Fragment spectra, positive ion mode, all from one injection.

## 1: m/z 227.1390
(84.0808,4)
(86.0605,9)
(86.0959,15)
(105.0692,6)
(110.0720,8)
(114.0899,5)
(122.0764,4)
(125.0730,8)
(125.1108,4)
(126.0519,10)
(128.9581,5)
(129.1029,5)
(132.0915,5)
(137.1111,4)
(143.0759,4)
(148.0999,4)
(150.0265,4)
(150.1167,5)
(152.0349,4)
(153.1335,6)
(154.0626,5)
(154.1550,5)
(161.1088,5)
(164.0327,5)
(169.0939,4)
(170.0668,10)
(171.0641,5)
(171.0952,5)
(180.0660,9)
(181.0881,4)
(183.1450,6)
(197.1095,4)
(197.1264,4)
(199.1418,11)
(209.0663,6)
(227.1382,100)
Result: Ion formula probably C11H19N2O3+. Eluted at 92 s.

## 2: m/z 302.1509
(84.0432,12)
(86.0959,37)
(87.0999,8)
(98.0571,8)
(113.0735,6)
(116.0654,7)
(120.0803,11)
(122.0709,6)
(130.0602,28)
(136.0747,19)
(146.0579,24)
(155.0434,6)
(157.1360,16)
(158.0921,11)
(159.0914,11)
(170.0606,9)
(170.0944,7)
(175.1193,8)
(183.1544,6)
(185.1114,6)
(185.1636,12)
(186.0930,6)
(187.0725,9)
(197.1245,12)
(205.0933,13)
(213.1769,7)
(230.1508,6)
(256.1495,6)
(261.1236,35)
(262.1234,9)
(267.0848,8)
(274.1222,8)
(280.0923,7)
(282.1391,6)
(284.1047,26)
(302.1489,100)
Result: The ion is C16H20N3O3+. A better scan would help confirm this. Eluted at 92 s.

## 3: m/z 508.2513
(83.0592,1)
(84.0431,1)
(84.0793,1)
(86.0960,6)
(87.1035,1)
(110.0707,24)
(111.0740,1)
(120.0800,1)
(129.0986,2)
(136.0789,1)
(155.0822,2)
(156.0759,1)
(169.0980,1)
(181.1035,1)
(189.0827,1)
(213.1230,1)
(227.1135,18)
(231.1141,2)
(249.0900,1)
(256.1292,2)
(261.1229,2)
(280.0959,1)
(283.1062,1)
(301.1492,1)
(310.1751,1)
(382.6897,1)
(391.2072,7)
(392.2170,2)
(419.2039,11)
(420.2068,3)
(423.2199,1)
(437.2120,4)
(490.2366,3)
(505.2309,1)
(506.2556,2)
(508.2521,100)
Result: Likely formula C22H33N7O7 ([M+H]+, ion C22H34N7O7+). Class: Polypeptides. A better scan would help confirm this. (p = 0.77). Eluted at 92 s.
Candidates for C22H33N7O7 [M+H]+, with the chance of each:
  CC(C)CC(NC(=O)CNC(=O)C1CCC(=O)N1)C(=O)NC(Cc1cnc[nH]1)C(=O)NC(C)C(=O)O (in silico), p=9%
  CCC(C)C(NC(=O)CNC(=O)C1CCC(=O)N1)C(=O)NC(Cc1cnc[nH]1)C(=O)NC(C)C(=O)O (in silico), p=5%
  not listed, p=86%
Assigned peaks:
  83.0592 C4H7N2+
  84.0431 C4H6NO+
  84.0793 C5H10N+
  86.0960 C5H12N+
  110.0707 C5H8N3+
  155.0822 C7H11N2O2+
  156.0759 C6H10N3O2+
  213.1230 C10H17N2O3+
  227.1135 C9H15N4O3+
  249.0900 C17H13O2+
  261.1229 C14H17N2O3+
  283.1062 C16H15N2O3+
  301.1492 C12H21N4O5+
  391.2072 C18H27N6O4+ loss of C4H7NO3
  419.2039 C19H27N6O5+ loss of C3H7NO2
  423.2199 C20H31N4O6+ loss of C2H3N3O
  437.2120 C19H29N6O6+ loss of C3H5NO
  490.2366 C22H32N7O6+ loss of H2O
  508.2521 C22H34N7O7+ (precursor)

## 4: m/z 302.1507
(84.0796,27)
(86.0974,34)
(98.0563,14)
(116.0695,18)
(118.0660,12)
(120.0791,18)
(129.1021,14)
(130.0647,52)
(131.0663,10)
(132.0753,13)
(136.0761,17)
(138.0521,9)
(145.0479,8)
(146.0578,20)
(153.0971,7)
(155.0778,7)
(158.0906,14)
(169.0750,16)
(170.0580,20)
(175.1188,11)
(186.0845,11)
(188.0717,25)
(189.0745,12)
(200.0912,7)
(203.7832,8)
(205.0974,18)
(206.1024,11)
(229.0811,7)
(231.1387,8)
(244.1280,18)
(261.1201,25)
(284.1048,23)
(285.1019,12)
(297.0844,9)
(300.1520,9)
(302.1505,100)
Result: The ion is C16H20N3O3+. A better scan would help confirm this. Eluted at 93 s.

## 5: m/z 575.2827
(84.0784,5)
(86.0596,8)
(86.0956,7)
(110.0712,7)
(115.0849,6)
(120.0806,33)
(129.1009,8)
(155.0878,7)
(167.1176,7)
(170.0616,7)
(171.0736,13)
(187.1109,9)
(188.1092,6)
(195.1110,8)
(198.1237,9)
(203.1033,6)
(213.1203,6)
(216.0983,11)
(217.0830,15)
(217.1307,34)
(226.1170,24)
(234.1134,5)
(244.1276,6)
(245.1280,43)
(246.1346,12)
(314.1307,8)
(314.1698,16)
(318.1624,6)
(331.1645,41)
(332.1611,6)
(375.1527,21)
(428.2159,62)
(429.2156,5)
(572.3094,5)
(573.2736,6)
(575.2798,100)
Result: [M+H]+ of C27H38N6O8; probably NC(=O)CCC(NC(=O)C1CCCN1C(=O)C1CCCN1C(=O)C(N)Cc1ccccc1)C(=O)NC(CO)C(=O)O or a near isomer. Class: Polypeptides. (p = 0.72). Eluted at 94 s.
Candidates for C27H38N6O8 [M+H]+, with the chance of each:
  NC(=O)CCC(NC(=O)C1CCCN1C(=O)C1CCCN1C(=O)C(N)Cc1ccccc1)C(=O)NC(CO)C(=O)O, p=72%
  not listed, p=28%
Assigned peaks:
  86.0596 C4H8NO+
  86.0956 C5H12N+
  110.0712 C5H8N3+
  129.1009 C6H13N2O+
  167.1176 C9H15N2O+
  171.0736 C5H9N5O2+•
  187.1109 C13H15O+
  195.1110 C10H15N2O2+
  198.1237 C9H16N3O2+
  217.0830 C9H9N6O+
  226.1170 C10H16N3O3+
  244.1276 C10H18N3O4+
  245.1280 C14H17N2O2+
  314.1307 C8H20N5O8+
  314.1698 C14H24N3O5+
  331.1645 C18H23N2O4+
  375.1527 C19H23N2O6+
  428.2159 C23H30N3O5+ loss of C4H9N3O3

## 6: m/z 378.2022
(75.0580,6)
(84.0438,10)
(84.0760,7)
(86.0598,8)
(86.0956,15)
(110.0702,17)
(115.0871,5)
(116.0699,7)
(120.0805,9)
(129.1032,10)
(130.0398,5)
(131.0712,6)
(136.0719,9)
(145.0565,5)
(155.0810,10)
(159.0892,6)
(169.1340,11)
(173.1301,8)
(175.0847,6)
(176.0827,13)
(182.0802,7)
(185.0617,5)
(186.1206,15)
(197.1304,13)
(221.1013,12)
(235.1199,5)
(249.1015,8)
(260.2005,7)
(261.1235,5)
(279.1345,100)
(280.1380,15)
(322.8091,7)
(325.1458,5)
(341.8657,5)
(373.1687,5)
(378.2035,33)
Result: [M+H]+ of C19H27N3O5; a weak lead is Tyr-Val-Pro, CC(C)C(NC(=O)C(N)Cc1ccc(O)cc1)C(=O)N1CCCC1C(=O)O or something close to it. Class: Carboxylic acids and derivatives. A better scan would help confirm this. (p = 0.57). Eluted at 94 s.
Candidates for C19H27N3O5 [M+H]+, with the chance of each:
  Tyr-Val-Pro, CC(C)C(NC(=O)C(N)Cc1ccc(O)cc1)C(=O)N1CCCC1C(=O)O, p=57%
  Val-Tyr-Pro, CC(C)C(N)C(=O)NC(Cc1ccc(O)cc1)C(=O)N1CCCC1C(=O)O, p=9%
  not listed, p=34%
Assigned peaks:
  84.0438 C4H6NO+
  86.0598 C4H8NO+
  86.0956 C5H12N+
  110.0702 C5H8N3+
  115.0871 C5H11N2O+
  116.0699 C5H10NO2+
  130.0398 C7H4N3+
  136.0719 C3H10N3O3+
  155.0810 C7H11N2O2+
  169.1340 C9H17N2O+
  175.0847 C10H11N2O+
  176.0827 C11H12O2+•
  182.0802 C9H12NO3+ loss of C10H16N2O2
  197.1304 C15H17+ loss of C4H11N3O5
  249.1015 C16H13N2O+ loss of C3H15NO4
  260.2005 C17H26NO+ loss of C2H2N2O4
  261.1235 C14H17N2O3+ loss of C5H11NO2
  279.1345 C14H19N2O4+ loss of C5H9NO

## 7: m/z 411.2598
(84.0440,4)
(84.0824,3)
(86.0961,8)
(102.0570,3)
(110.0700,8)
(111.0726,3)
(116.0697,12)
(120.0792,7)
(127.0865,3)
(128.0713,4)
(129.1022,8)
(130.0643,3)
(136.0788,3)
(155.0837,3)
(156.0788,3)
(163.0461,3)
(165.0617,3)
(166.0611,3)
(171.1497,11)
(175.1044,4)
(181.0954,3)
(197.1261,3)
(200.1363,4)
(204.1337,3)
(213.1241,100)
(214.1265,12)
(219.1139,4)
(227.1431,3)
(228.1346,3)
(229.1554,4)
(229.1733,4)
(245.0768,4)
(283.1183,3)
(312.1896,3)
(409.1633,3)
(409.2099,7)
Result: Ion formula probably C20H35N4O5+. (p = 0.58). Eluted at 94 s.
Candidates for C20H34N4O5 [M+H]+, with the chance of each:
  CC(C)C(N)C(=O)NC(C(=O)N1CCCC1C(=O)N1CCCC1C(=O)O)C(C)C, p=37%
  not listed, p=63%
Assigned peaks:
  86.0961 C5H12N+
  110.0700 C5H8N3+
  116.0697 C5H10NO2+
  129.1022 C6H13N2O+
  171.1497 C9H19N2O+
  213.1241 C10H17N2O3+ loss of C10H18N2O2
  229.1554 C11H21N2O3+ loss of C9H14N2O2

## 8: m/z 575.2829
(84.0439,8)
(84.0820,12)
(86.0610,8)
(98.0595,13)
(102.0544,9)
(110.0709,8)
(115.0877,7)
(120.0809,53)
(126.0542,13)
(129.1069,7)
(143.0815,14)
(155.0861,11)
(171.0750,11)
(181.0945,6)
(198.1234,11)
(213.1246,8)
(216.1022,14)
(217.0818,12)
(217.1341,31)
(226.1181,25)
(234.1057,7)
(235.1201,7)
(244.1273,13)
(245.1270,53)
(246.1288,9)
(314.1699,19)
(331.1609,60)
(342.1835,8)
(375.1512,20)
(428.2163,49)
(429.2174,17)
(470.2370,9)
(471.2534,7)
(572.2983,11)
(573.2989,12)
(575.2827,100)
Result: [M+H]+ of C27H38N6O8; probably NC(=O)CCC(NC(=O)C1CCCN1C(=O)C1CCCN1C(=O)C(N)Cc1ccccc1)C(=O)NC(CO)C(=O)O or a near isomer. Class: Polypeptides. (p = 0.72). Eluted at 94 s.
Candidates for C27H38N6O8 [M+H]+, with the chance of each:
  NC(=O)CCC(NC(=O)C1CCCN1C(=O)C1CCCN1C(=O)C(N)Cc1ccccc1)C(=O)NC(CO)C(=O)O, p=72%
  not listed, p=28%
Assigned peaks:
  84.0439 C4H6NO+
  86.0610 C4H8NO+
  98.0595 C5H8NO+
  102.0544 C4H8NO2+
  110.0709 C5H8N3+
  126.0542 C6H8NO2+
  143.0815 C6H11N2O2+
  155.0861 C12H11+
  171.0750 C7H11N2O3+
  198.1234 C9H16N3O2+
  213.1246 C13H15N3+•
  216.1022 C13H14NO2+
  217.1341 C13H17N2O+
  226.1181 C10H16N3O3+
  235.1201 C13H17NO3+•
  244.1273 C10H18N3O4+
  245.1270 C14H17N2O2+
  314.1699 C14H24N3O5+
  331.1609 C13H23N4O6+
  428.2163 C23H30N3O5+ loss of C4H9N3O3
  470.2370 C24H32N5O5+ loss of C3H7NO3
  471.2534 C20H35N6O7+ loss of C7H4O
  575.2827 C27H39N6O8+ (precursor)

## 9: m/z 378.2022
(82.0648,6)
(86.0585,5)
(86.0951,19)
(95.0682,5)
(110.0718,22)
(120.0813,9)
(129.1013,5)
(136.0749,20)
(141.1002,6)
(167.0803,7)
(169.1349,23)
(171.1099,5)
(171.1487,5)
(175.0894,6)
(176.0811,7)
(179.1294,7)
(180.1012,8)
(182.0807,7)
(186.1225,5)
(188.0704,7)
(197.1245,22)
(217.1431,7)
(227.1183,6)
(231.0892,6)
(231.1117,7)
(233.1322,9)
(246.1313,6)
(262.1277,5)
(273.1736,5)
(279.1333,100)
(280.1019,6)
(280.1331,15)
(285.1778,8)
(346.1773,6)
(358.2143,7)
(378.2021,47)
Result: [M+H]+ of C19H27N3O5; a weak lead is Tyr-Val-Pro, CC(C)C(NC(=O)C(N)Cc1ccc(O)cc1)C(=O)N1CCCC1C(=O)O or something close to it. Class: Carboxylic acids and derivatives. A better scan would help confirm this. (p = 0.57). Eluted at 94 s.
Candidates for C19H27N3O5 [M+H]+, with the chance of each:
  Tyr-Val-Pro, CC(C)C(NC(=O)C(N)Cc1ccc(O)cc1)C(=O)N1CCCC1C(=O)O, p=57%
  Val-Tyr-Pro, CC(C)C(N)C(=O)NC(Cc1ccc(O)cc1)C(=O)N1CCCC1C(=O)O, p=9%
  not listed, p=34%
Assigned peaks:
  82.0648 C5H8N+
  86.0585 C4H8NO+
  86.0951 C5H12N+
  110.0718 C5H8N3+
  129.1013 C6H13N2O+
  136.0749 C8H10NO+
  167.0803 C8H11N2O2+
  171.1487 C9H19N2O+
  176.0811 C9H10N3O+
  180.1012 C10H14NO2+ loss of C9H14N2O3
  182.0807 C9H12NO3+ loss of C10H16N2O2
  186.1225 C8H16N3O2+ loss of C11H12O3
  188.0704 C11H10NO2+ loss of C8H18N2O3
  217.1431 C11H21O4+ loss of C8H7N3O
  227.1183 C14H15N2O+ loss of C5H13NO4
  231.0892 C16H11N2+ loss of C3H17NO5
  231.1117 C13H15N2O2+ loss of C6H13NO3
  233.1322 C18H17+ loss of CH11N3O5
  246.1313 C11H20NO5+ loss of C8H8N2
  279.1333 C14H19N2O4+ loss of C5H9NO
  280.1331 C18H18NO2+ loss of CH10N2O3
  285.1778 C14H25N2O4+ loss of C5H3NO
  346.1773 C18H24N3O4+ loss of CH4O
  378.2021 C19H28N3O5+ (precursor)

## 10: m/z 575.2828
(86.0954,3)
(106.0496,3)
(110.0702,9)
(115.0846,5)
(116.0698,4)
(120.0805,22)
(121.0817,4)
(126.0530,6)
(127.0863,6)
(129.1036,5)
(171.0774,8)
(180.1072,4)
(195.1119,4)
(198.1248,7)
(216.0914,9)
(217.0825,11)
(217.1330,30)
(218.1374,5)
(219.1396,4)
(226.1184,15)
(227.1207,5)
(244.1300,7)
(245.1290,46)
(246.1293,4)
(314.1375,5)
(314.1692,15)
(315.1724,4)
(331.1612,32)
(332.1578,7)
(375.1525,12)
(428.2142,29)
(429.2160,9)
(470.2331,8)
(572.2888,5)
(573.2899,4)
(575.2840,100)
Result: [M+H]+ of C27H38N6O8; probably NC(=O)CCC(NC(=O)C1CCCN1C(=O)C1CCCN1C(=O)C(N)Cc1ccccc1)C(=O)NC(CO)C(=O)O or a near isomer. Class: Polypeptides. (p = 0.73). Eluted at 95 s.
Candidates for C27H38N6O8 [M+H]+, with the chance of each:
  NC(=O)CCC(NC(=O)C1CCCN1C(=O)C1CCCN1C(=O)C(N)Cc1ccccc1)C(=O)NC(CO)C(=O)O, p=73%
  not listed, p=27%
Assigned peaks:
  86.0954 C5H12N+
  106.0496 C3H8NO3+
  110.0702 C5H8N3+
  116.0698 C5H10NO2+
  126.0530 C4H6N4O+•
  127.0863 C6H11N2O+
  171.0774 C10H9N3+•
  195.1119 C10H15N2O2+
  217.1330 C13H17N2O+
  226.1184 C10H16N3O3+
  245.1290 C14H17N2O2+
  314.1692 C14H24N3O5+
  331.1612 C13H23N4O6+
  470.2331 C21H34N4O8+•
  575.2840 C27H39N6O8+ (precursor)

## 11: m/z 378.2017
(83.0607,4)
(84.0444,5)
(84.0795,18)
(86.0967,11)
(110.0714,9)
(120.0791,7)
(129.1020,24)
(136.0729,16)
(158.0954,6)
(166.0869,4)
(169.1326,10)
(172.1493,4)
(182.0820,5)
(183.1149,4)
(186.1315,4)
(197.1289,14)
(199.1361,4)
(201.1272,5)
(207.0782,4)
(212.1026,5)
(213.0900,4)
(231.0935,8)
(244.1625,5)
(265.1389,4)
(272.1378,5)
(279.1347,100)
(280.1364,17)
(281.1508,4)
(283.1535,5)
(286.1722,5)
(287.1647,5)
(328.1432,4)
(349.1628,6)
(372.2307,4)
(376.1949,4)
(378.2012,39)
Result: Likely formula C19H27N3O5 ([M+H]+, ion C19H28N3O5+). A better scan would help confirm this. (p = 0.72). Eluted at 95 s.
Candidates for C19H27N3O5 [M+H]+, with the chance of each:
  Val-Tyr-Pro, CC(C)C(N)C(=O)NC(Cc1ccc(O)cc1)C(=O)N1CCCC1C(=O)O, p=21%
  Tyr-Val-Pro, CC(C)C(NC(=O)C(N)Cc1ccc(O)cc1)C(=O)N1CCCC1C(=O)O, p=15%
  not listed, p=64%
Assigned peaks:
  83.0607 C4H7N2+
  84.0444 C4H6NO+
  84.0795 C5H10N+
  86.0967 C5H12N+
  110.0714 C5H8N3+
  129.1020 C6H13N2O+
  158.0954 C11H12N+
  169.1326 C9H17N2O+
  197.1289 C10H17N2O2+ loss of C9H11NO3
  201.1272 C14H17O+ loss of C5H11N3O4
  212.1026 C9H14N3O3+ loss of C10H14O2
  272.1378 C15H18N3O2+ loss of C4H10O3
  279.1347 C14H19N2O4+ loss of C5H9NO
  283.1535 C15H23O5+ loss of C4H5N3
  287.1647 C18H23O3+ loss of CH5N3O2

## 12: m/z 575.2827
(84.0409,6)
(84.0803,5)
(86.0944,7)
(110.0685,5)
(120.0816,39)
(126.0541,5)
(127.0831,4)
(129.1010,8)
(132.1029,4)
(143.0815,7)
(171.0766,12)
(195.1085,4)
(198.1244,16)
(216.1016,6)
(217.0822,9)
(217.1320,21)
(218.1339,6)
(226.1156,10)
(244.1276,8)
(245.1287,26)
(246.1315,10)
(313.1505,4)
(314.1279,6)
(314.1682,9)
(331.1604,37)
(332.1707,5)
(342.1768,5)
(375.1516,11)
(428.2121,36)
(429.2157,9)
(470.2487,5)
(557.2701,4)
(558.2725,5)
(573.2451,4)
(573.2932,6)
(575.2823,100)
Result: The ion is C27H39N6O8+. Class: Polypeptides. (p = 0.99). Eluted at 96 s.
Assigned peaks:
  84.0803 C5H10N+
  126.0541 C6H8NO2+
  129.1010 C6H13N2O+
  143.0815 C6H11N2O2+
  171.0766 C7H11N2O3+
  195.1085 C5H15N4O4+
  216.1016 C13H14NO2+
  217.1320 C13H17N2O+
  244.1276 C10H18N3O4+
  245.1287 C14H17N2O2+
  313.1505 C13H21N4O5+
  331.1604 C13H23N4O6+
  342.1768 C14H24N5O5+
  428.2121 C18H30N5O7+ loss of C9H9NO
  470.2487 C22H36N3O8+ loss of C5H3N3
  557.2701 C27H37N6O7+ loss of H2O
  575.2823 C27H39N6O8+ (precursor)

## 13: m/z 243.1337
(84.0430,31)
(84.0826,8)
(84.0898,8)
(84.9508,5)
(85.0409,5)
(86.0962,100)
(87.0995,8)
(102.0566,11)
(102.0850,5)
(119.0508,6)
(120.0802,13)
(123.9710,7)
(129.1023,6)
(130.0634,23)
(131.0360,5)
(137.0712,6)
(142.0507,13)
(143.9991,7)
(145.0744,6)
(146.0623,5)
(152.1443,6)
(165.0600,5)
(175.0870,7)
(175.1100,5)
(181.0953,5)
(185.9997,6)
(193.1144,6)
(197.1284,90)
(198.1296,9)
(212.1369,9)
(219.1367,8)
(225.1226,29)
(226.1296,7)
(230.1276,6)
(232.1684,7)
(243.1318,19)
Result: Likely formula C11H18N2O4 ([M+H]+, ion C11H19N2O4+). Class: Carboxylic acids and derivatives. (p = 0.84). Eluted at 98 s.
Candidates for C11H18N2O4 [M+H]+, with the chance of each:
  Pyroglutamylleucine, CC(C)CC(NC(=O)C1CCC(=O)N1)C(=O)O, p=13%
  PyroglutamylIsoleucine, CCC(C)C(NC(=O)C1CCC(=O)N1)C(=O)O, p=6%
  not listed, p=81%
Assigned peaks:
  84.0430 C4H6NO+ loss of C7H13NO3
  86.0962 C5H12N+ loss of C6H7NO4
  129.1023 C6H13N2O+ loss of C5H6O3
  130.0634 C9H8N+ loss of C2H11NO4
  137.0712 C7H9N2O+ loss of C4H10O3
  145.0744 C9H9N2+ loss of C2H10O4
  175.0870 C10H11N2O+ loss of CH8O3
  181.0953 C9H13N2O2+ loss of C2H6O2
  197.1284 C10H17N2O2+ loss of CH2O2
  225.1226 C11H17N2O3+ loss of H2O
  243.1318 C11H19N2O4+ (precursor)

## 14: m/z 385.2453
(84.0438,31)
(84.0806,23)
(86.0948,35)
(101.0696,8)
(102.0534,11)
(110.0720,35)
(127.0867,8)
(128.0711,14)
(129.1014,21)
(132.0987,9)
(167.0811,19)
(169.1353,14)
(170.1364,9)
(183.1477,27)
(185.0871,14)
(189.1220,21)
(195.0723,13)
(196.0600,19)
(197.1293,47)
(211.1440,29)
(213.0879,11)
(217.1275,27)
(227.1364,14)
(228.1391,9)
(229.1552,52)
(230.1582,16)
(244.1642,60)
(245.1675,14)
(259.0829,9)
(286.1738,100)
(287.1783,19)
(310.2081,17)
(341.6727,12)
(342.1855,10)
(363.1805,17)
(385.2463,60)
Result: Likely formula C18H32N4O5 ([M+H]+, ion C18H33N4O5+). A better scan would help confirm this. (p = 0.92). Eluted at 98 s.
Candidates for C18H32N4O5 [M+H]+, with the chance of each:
  CC(C)CC(NC(=O)C1CCCN1C(=O)C(N)C(C)C)C(=O)NCC(=O)O (in silico), p=14%
  CCC(C)C(NC(=O)C1CCCN1C(=O)C(N)C(C)C)C(=O)NCC(=O)O (in silico), p=4%
  not listed, p=82%
Assigned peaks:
  84.0438 C4H6NO+
  84.0806 C5H10N+
  86.0948 C5H12N+
  101.0696 C4H9N2O+
  127.0867 C6H11N2O+
  128.0711 C6H10NO2+
  129.1014 C6H13N2O+
  167.0811 C8H11N2O2+
  183.1477 C10H19N2O+
  189.1220 C8H17N2O3+ loss of C10H16N2O2
  195.0723 C4H11N4O5+ loss of C14H22
  196.0600 C9H10NO4+ loss of C9H23N3O
  211.1440 C11H19N2O2+ loss of C7H14N2O3
  217.1275 C8H17N4O3+ loss of C10H16O2
  228.1391 C15H18NO+ loss of C3H15N3O4
  229.1552 C11H21N2O3+ loss of C7H12N2O2
  244.1642 C11H22N3O3+ loss of C7H11NO2
  286.1738 C13H24N3O4+ loss of C5H9NO
  385.2463 C18H33N4O5+ (precursor)

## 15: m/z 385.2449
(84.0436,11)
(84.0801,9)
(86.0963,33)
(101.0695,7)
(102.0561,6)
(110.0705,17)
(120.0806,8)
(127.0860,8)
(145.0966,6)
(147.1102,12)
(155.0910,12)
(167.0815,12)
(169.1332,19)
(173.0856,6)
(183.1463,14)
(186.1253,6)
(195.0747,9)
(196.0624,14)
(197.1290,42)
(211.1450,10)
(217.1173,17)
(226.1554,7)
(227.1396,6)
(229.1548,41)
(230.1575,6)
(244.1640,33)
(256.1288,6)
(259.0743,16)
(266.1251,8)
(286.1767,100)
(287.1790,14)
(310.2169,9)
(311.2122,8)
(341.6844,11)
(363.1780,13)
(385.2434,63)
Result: Likely formula C18H32N4O5 ([M+H]+, ion C18H33N4O5+). (p = 0.77). Eluted at 99 s.
Assigned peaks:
  84.0436 C4H6NO+
  84.0801 C5H10N+
  86.0963 C5H12N+
  101.0695 C4H9N2O+
  110.0705 C5H8N3+
  127.0860 C6H11N2O+
  145.0966 C6H13N2O2+
  155.0910 C6H11N4O+
  167.0815 C8H11N2O2+
  169.1332 C9H17N2O+
  195.0747 C9H11N2O3+ loss of C9H22N2O2
  196.0624 C12H8N2O+•
  197.1290 C10H17N2O2+ loss of C8H16N2O3
  211.1450 C11H19N2O2+ loss of C7H14N2O3
  217.1173 C9H17N2O4+ loss of C9H16N2O
  227.1396 C11H19N2O3+ loss of C7H14N2O2
  229.1548 C11H21N2O3+ loss of C7H12N2O2
  244.1640 C11H22N3O3+ loss of C7H11NO2
  256.1288 C11H18N3O4+ loss of C7H15NO
  385.2434 C18H33N4O5+ (precursor)

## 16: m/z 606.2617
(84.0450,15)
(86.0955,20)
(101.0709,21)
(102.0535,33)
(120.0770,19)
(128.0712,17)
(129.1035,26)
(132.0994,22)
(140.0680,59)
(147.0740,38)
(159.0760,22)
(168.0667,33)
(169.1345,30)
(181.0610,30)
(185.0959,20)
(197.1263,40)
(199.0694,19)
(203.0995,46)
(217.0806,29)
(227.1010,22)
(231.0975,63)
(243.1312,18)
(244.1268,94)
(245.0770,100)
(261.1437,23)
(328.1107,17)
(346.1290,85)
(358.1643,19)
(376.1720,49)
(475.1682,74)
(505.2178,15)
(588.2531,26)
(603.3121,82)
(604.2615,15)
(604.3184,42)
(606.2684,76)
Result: Low-mass fragments fit 128.0712 C6H10NO2+, 102.0535 C4H8NO2+, 101.0709 C4H9N2O+, 86.0955 C5H12N+, 84.0450 C4H6NO+. Possible markers: 86.0955 (leucine or isoleucine immonium), 84.0450 (glutamate or glutamine fragment). Eluted at 99 s.

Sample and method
Species named by the depositors: Homo sapiens
Instrument: maXis
Sample metadata: medium: reinforced clostridial medium; material: culture supernatant; strain: Lactobacillus rhamnosus LMS2-1; setting: aerobic; extract: SPE, 100% methanol elution; method: C18 reverse phase, positive ESI, maXis Impact HD
Study: HMP cultures full set
